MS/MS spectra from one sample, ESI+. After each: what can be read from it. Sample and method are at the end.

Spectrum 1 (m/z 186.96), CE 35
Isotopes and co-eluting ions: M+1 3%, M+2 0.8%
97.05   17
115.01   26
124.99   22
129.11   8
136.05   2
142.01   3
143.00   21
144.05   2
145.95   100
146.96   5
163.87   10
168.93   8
Reads as calcium adduct ion (CaC5H2NO3Na+). (p = 0.58). tR 1411 s.

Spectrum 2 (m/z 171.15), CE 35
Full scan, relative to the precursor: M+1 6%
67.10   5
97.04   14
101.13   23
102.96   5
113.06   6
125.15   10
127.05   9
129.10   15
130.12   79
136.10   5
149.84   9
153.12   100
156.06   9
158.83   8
Tentative composition C9H19N2O+. A better scan would help confirm this. tR 1412 s.

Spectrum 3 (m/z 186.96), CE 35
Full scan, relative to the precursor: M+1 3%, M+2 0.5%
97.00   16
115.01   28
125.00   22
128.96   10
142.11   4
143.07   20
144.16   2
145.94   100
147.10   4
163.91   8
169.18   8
Reads as inorganic or metal-containing ion. A better scan would help confirm this. (p = 0.78). tR 1414 s.

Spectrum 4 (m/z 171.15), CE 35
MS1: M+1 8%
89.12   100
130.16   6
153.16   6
Tentative composition C9H19N2O+. A better scan would help confirm this. tR 1415 s.

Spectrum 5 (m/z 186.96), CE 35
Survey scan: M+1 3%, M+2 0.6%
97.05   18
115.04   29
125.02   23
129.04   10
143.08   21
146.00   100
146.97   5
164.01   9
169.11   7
Reads as inorganic or metal-containing ion. A better scan would help confirm this. (p = 0.78). tR 1416 s.

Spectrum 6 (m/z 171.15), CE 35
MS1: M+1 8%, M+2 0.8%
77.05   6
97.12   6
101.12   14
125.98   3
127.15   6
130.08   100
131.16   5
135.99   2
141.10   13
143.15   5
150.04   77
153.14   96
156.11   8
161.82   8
Tentative composition C9H19N2O+. A better scan would help confirm this. tR 1418 s.

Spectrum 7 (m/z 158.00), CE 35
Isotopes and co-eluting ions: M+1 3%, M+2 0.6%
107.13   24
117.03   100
Reads as inorganic or metal-containing ion. A better scan would help confirm this. (p = 0.78). tR 1442 s.

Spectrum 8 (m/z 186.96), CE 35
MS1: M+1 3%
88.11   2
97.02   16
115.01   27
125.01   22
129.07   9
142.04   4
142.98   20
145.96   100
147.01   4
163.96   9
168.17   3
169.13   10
Reads as inorganic or metal-containing ion. A better scan would help confirm this. (p = 0.78). tR 1445 s.

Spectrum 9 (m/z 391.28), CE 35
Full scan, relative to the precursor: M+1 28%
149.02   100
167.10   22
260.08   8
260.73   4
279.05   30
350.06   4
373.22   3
Tentative composition C24H39O4+. (p = 0.58). tR 1446 s.

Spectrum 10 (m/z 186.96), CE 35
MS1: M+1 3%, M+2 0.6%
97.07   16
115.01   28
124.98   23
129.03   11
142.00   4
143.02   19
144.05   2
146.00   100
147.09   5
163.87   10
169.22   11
Reads as inorganic or metal-containing ion. A better scan would help confirm this. (p = 0.78). tR 1447 s.

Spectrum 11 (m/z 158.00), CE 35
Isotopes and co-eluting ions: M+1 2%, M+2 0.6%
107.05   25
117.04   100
Reads as inorganic or metal-containing ion. A better scan would help confirm this. (p = 0.78). tR 1448 s.

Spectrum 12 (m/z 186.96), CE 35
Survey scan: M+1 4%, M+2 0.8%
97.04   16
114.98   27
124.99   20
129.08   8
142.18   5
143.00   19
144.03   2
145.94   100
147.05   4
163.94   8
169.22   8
Reads as inorganic or metal-containing ion. A better scan would help confirm this. (p = 0.78). tR 1450 s.

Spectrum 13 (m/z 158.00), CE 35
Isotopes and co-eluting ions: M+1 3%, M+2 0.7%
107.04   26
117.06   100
Reads as inorganic or metal-containing ion. A better scan would help confirm this. (p = 0.78). tR 1450 s.

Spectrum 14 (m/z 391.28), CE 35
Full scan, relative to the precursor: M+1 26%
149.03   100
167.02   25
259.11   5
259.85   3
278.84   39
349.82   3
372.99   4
Tentative composition C24H39O4+. tR 1451 s.

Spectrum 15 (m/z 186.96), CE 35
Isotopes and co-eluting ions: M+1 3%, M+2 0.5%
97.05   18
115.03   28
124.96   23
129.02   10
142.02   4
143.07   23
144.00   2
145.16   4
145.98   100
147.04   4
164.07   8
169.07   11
Reads as inorganic or metal-containing ion. A better scan would help confirm this. (p = 0.78). tR 1453 s.

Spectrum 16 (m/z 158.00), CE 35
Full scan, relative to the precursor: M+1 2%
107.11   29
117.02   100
Reads as inorganic or metal-containing ion. A better scan would help confirm this. (p = 0.78). tR 1453 s.

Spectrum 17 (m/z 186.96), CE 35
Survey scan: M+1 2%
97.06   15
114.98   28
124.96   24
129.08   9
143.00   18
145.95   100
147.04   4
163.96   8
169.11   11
Reads as inorganic or metal-containing ion. (p = 0.80). tR 1455 s.

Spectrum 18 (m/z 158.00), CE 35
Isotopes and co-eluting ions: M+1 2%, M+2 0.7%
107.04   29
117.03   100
Reads as inorganic or metal-containing ion. A better scan would help confirm this. (p = 0.78). tR 1456 s.

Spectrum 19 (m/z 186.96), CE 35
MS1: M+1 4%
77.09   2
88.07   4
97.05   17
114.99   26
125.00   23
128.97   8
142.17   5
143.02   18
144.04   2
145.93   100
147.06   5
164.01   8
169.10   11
Reads as inorganic or metal-containing ion. A better scan would help confirm this. (p = 0.78). tR 1458 s.

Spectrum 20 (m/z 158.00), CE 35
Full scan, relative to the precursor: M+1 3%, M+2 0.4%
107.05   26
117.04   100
Reads as inorganic or metal-containing ion. A better scan would help confirm this. (p = 0.78). tR 1458 s.

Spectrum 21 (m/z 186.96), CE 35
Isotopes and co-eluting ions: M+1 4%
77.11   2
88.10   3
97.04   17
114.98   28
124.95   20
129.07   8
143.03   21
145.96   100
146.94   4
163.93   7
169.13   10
Reads as inorganic or metal-containing ion. A better scan would help confirm this. (p = 0.78). tR 1460 s.

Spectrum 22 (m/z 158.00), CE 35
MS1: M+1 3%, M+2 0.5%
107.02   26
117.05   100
Reads as inorganic or metal-containing ion. A better scan would help confirm this. (p = 0.78). tR 1461 s.

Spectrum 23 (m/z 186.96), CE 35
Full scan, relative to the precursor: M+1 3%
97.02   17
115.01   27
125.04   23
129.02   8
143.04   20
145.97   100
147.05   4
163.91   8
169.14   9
Reads as inorganic or metal-containing ion. A better scan would help confirm this. (p = 0.78). tR 1463 s.

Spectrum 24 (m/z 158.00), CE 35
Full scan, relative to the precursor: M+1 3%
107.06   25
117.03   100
Reads as inorganic or metal-containing ion. A better scan would help confirm this. (p = 0.78). tR 1463 s.

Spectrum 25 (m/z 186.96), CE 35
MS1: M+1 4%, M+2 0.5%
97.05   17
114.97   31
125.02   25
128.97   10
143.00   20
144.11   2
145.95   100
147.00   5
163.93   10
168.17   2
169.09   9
Reads as inorganic or metal-containing ion. A better scan would help confirm this. (p = 0.78). tR 1466 s.

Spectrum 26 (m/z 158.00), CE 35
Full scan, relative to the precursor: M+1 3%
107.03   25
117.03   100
Reads as inorganic or metal-containing ion. A better scan would help confirm this. (p = 0.78). tR 1466 s.

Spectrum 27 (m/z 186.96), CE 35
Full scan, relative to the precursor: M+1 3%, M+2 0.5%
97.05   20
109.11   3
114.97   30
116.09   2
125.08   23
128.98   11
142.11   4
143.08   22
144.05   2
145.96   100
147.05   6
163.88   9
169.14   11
Reads as inorganic or metal-containing ion. A better scan would help confirm this. (p = 0.78). tR 1468 s.

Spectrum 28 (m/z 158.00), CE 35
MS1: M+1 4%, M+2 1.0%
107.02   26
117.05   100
Reads as inorganic or metal-containing ion. A better scan would help confirm this. (p = 0.78). tR 1469 s.

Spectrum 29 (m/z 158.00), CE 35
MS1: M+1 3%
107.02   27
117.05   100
Reads as inorganic or metal-containing ion. A better scan would help confirm this. (p = 0.78). tR 1471 s.

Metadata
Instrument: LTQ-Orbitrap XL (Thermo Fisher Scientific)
This injection: blank injection
Title: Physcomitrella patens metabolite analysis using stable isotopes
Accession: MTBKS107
